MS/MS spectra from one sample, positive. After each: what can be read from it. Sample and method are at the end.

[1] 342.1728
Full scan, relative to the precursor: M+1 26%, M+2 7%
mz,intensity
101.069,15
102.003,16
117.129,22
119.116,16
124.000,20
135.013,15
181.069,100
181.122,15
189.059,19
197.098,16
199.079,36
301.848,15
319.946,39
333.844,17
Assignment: Tentative composition C17H28NO4S+. This scan alone may not settle the call. Observed at 405 s. CE 15.

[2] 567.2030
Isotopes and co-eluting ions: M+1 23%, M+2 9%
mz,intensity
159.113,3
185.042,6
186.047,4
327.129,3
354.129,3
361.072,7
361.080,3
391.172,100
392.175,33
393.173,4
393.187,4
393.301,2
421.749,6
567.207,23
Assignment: Likely formula C25H36O13 ([M+Na]+, ion C25H36NaO13+). This ion alone may not settle the call. Observed at 406 s. CE 15.
Peak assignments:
- 185.042 C6H10NaO5+
- 361.072 C12H18NaO11+
- 391.172 C19H28NaO7+
- 567.207 precursor

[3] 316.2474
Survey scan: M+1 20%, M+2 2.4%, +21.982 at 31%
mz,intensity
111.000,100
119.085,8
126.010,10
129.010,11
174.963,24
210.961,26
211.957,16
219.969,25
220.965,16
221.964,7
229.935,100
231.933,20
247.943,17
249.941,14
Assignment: Tentative composition C17H34NO4+. Much of the strong signal is not assigned to this ion. Observed at 411 s. CE 15.

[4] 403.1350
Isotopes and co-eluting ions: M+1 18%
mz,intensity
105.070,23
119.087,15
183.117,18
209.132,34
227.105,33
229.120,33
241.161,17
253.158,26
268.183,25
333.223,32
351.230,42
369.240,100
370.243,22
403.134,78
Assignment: Losses from the precursor: C6H8O6 to 227.105. By mass alone: 119.087 C9H11+. No confident formula. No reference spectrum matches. Observed at 414 s. CE 15.

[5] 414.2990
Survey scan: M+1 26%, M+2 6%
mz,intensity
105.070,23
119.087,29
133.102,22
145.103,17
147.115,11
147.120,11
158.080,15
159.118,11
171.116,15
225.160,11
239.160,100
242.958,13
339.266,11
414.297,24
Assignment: Composition C26H40NO3+; not identified further. This scan alone may not settle the call. Observed at 414 s. CE 15.

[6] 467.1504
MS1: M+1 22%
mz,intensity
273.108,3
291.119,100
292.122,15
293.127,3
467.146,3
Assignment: Tentative composition C20H28NaO11+. Observed at 418 s. CE 15.
Peak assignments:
- 291.119 C14H20NaO5+

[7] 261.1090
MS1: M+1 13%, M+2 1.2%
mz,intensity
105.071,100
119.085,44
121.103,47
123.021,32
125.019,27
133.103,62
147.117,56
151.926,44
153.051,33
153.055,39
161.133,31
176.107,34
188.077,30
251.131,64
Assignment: Tentative composition C13H18NaO4+. The call may need more than this one scan. Much of the strong signal is not assigned to this ion. Observed at 421 s. CE 15.

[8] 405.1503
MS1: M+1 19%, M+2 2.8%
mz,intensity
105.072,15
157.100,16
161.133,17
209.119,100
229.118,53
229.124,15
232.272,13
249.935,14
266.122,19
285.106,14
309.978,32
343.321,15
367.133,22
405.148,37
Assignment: Composition C19H26NaO8+; not identified further. This scan alone may not settle the call. Observed at 422 s. CE 15.

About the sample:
Instrument: Waters SYNAPT G2-S
